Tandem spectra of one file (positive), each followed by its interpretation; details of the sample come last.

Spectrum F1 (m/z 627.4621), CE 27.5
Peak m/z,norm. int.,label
67.0551,96,C5H7+
79.0549,77,C6H7+
81.0706,100,C6H9+
91.0548,75,C7H7+
93.0705,85,C7H9+
95.0861,77,C7H11+
105.0703,93,C8H9+
107.0860,56,C8H11+
119.0858,65,C9H11+
131.0857,58,C10H11+
145.1013,55,C11H13+
275.2005,48,C18H27O2+
609.4509,65,C39H61O5+ (loss of H2O)
627.4625,97,C39H63O6+ (precursor)
-> Ion formula probably C39H63O6+.

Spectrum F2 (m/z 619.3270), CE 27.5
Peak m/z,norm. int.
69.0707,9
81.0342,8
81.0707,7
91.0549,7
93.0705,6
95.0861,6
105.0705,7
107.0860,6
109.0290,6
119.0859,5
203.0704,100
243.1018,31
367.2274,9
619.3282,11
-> Candidate ion formulas, none certain: C37H47O8+ (score 0.68, explains 82%). The first would be C37H46O8 as [M+H]+. Assuming C37H47O8+: peaks explained: 367.2274 C24H31O3+, 243.1018 C15H15O3+, 203.0704 C12H11O3+, 119.0859 C9H11+, 109.0290 C6H5O2+, 107.0860 C8H11+, 105.0705 C8H9+, 95.0861 C7H11+, 93.0705 C7H9+, 91.0549 C7H7+, 81.0707 C6H9+, 81.0342 C5H5O+, 69.0707 C5H9+.

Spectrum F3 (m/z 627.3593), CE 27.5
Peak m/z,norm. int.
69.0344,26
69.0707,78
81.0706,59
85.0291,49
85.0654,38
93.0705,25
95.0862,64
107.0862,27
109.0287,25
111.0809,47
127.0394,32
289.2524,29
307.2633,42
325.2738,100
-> Low-mass fragments fit 127.0394 C6H7O3+, 111.0809 C7H11O+, 109.0287 C6H5O2+, 93.0705 C7H9+.

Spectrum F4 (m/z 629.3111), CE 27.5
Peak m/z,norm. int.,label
81.0707,7,C6H9+
89.0604,12,
91.0548,6,C7H7+
93.0705,5,C7H9+
95.0862,5,C7H11+
105.0703,14,C8H9+
119.0859,14,C9H11+
133.0863,8,
203.0702,5,C12H11O3+
203.1796,6,C15H23+
207.0654,9,C11H11O4+
335.0919,8,C20H15O5+
365.1385,100,C22H21O5+
409.1268,5,
-> Ion formula probably C38H45O8+. (p = 0.76).

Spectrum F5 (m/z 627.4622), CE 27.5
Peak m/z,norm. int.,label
67.0551,85,C5H7+
79.0550,75,C6H7+
81.0706,100,C6H9+
91.0549,73,C7H7+
93.0705,86,C7H9+
95.0861,81,C7H11+
105.0704,81,C8H9+
107.0861,60,C8H11+
119.0860,65,C9H11+
131.0858,52,C10H11+
133.1013,42,C10H13+
145.1014,51,C11H13+
609.4521,58,C39H61O5+ (loss of H2O)
627.4619,69,C39H63O6+ (precursor)
-> Ion formula probably C39H63O6+.

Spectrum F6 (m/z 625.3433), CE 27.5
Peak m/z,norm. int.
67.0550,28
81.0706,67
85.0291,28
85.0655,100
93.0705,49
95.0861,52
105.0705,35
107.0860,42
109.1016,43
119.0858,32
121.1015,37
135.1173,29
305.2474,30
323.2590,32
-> Low-mass fragments fit 135.1173 C10H15+, 121.1015 C9H13+, 119.0858 C9H11+, 109.1016 C8H13+, 107.0860 C8H11+, 105.0705 C8H9+, 93.0705 C7H9+.

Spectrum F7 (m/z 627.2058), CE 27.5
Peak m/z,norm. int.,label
334.0484,3,
379.1519,100,C21H24NaO5+
420.0482,6,
447.0345,9,
461.0504,5,
583.2156,16,C29H36NaO11+ (loss of CO2)
627.2056,26,C30H36NaO13+ (precursor)
-> Likely formula C30H36O13 ([M+Na]+, ion C30H36NaO13+). (p = 0.87).

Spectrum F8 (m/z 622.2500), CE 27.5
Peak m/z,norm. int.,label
91.0549,19,C7H7+
105.0703,21,C8H9+
189.0547,3,
201.0550,9,C12H9O3+
243.1019,4,C15H15O3+
267.1018,33,C17H15O3+
279.1020,9,C18H15O3+
321.1490,23,C21H21O3+
339.1595,100,C21H23O4+
357.1698,4,
-> Likely formula C30H36O13 ([M+NH4]+, ion C30H40NO13+). (p = 0.84).

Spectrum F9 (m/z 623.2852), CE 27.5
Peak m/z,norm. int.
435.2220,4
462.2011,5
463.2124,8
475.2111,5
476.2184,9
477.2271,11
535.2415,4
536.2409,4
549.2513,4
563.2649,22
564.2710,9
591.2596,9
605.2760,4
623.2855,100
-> Neutral losses: H2O to 605.2760, CH4O to 591.2596, C2H4O2 to 563.2649, C6H10O4 to 477.2271.

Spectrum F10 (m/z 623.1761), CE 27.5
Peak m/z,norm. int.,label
137.0234,6,C7H5O3+
177.0548,5,C10H9O3+
213.0547,4,
214.0625,3,
225.0548,8,C14H9O3+
253.0497,12,C15H9O4+
270.0524,19,C15H10O5+•
285.0758,100,C16H13O5+
-> Ion formula probably C32H31O13+. Likely class: Isoflavonoids. (p = 0.81).

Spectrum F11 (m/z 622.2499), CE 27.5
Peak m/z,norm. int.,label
91.0549,29,C7H7+
105.0705,4,C8H9+
189.0547,6,C11H9O3+
237.0907,5,C16H13O2+
239.1070,4,
267.1018,82,C17H15O3+
285.1125,11,C17H17O4+
321.1486,11,C21H21O3+
339.1595,100,C21H23O4+
357.1701,9,C21H25O5+
587.2144,6,C30H35O12+ (loss of H2O + NH3)
-> Likely formula C30H36O13 ([M+NH4]+, ion C30H40NO13+). (p = 0.83).

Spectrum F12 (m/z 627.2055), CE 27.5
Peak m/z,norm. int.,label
91.0548,5,C7H7+
242.0579,3,
267.1014,7,C17H15O3+
270.0520,5,
307.0942,49,C17H16NaO4+
313.0711,8,C17H13O6+
321.1484,4,
339.1588,5,C21H23O4+
361.1408,12,C21H22NaO4+
379.1519,100,C21H24NaO5+
583.2162,13,C29H36NaO11+ (loss of CO2)
-> Likely formula C30H36O13 ([M+Na]+, ion C30H36NaO13+). (p = 0.79).

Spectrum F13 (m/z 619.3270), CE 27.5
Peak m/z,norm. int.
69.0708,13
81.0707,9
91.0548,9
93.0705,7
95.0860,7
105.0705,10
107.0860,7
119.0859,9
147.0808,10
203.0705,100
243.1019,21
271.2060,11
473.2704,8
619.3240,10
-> Candidate ion formulas, none certain: C37H47O8+ (score 0.68, explains 82%). The first would be C37H46O8 as [M+H]+. Assuming C37H47O8+: peaks explained: 473.2704 C31H37O4+, 271.2060 C19H27O+, 243.1019 C15H15O3+, 203.0705 C12H11O3+, 147.0808 C10H11O+, 119.0859 C9H11+, 107.0860 C8H11+, 105.0705 C8H9+, 95.0860 C7H11+, 93.0705 C7H9+, 91.0548 C7H7+, 81.0707 C6H9+, 69.0708 C5H9+.

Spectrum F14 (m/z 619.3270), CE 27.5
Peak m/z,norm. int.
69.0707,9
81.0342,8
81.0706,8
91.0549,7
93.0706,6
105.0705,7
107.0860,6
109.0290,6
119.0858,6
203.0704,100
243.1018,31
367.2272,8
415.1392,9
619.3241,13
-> Low-mass fragments fit 119.0858 C9H11+, 109.0290 C6H5O2+, 107.0860 C8H11+.

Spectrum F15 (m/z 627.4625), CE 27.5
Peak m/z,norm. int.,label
67.0551,78,C5H7+
79.0550,67,C6H7+
81.0706,71,C6H9+
91.0548,64,C7H7+
93.0705,65,C7H9+
95.0861,56,C7H11+
105.0704,58,C8H9+
119.0859,54,C9H11+
145.1013,47,C11H13+
251.0708,43,C16H11O3+
275.2009,41,C18H27O2+
365.1389,100,
609.4513,52,C39H61O5+ (loss of H2O)
627.4647,63,C39H63O6+ (precursor)
-> Ion formula C39H63O6+; adduct and structure open. (p = 0.94).

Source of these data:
Study organism: Amorpha fruticosa
Instrument: Q Exactive
Project: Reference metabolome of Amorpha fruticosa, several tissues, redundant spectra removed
